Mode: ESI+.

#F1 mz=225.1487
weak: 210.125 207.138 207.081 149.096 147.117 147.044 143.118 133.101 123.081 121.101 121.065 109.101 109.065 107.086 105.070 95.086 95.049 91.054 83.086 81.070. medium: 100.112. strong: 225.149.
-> Ion formula C13H21O3+; adduct and structure open. This scan alone may not settle the call. It comes off at 554 s.

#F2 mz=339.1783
weak: 334.062 306.068 288.058 147.117 [C11H15+ (loss of C5H13NaO6)] 133.102 [C10H13+] 123.080 [C8H11O+] 121.101 [C9H13+] 109.101 [C8H13+] 109.065 [C7H9O+] 107.086 [C8H11+] 102.970 95.086 [C7H11+] 95.049 [C6H7O+] 93.070 [C7H9+] 83.049 [C5H7O+] 79.054 [C6H7+]. medium: 316.053 253.107 167.034 [C8H7O4+ (loss of C8H21NaO2)] 149.024 [C8H5O3+ (loss of C8H23NaO3)] 84.960. strong: 339.179 [C16H28NaO6+ (precursor)].
-> Best ion formula, uncertain: C16H28NaO6+. This ion alone may not settle the call. Confidence 0.73. It comes off at 553 s.

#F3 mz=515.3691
medium: 324.217 [C18H30NO4+ (loss of C9H21NO3)] 280.227 [C17H30NO2+] 269.211 [C16H29O3+] 240.160 [C13H22NO3+] 233.190 [C16H25O+] 215.180 [C16H23+] 173.117 [C9H17O3+] 172.133 [C9H18NO2+] 147.117 [C11H15+] 135.117 [C10H15+] 125.096 [C8H13O+] 121.101 [C9H13+] 107.086 [C8H11+] 95.086 [C7H11+] 93.070 [C7H9+] 81.070 [C6H9+]. strong: 344.244 [C18H34NO5+ (loss of C9H17NO2)] 326.233 [C18H32NO4+ (loss of C9H19NO3)] 308.222 [C18H30NO3+] 251.201 [C16H27O2+] 109.101 [C8H13+] 76.040 [C2H6NO2+].
-> Ion C27H51N2O7+, likely [M+NH4]+ of C27H47NO7; structure open. Class: Carboxylic acids and derivatives. Confidence 0.86. It comes off at 553 s.

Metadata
Source given for the study: environmental samples
MS platform: Q Exactive
This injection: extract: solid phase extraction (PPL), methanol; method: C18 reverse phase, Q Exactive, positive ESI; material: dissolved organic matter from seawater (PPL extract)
Project: Lab ETNP 2017 and 2018
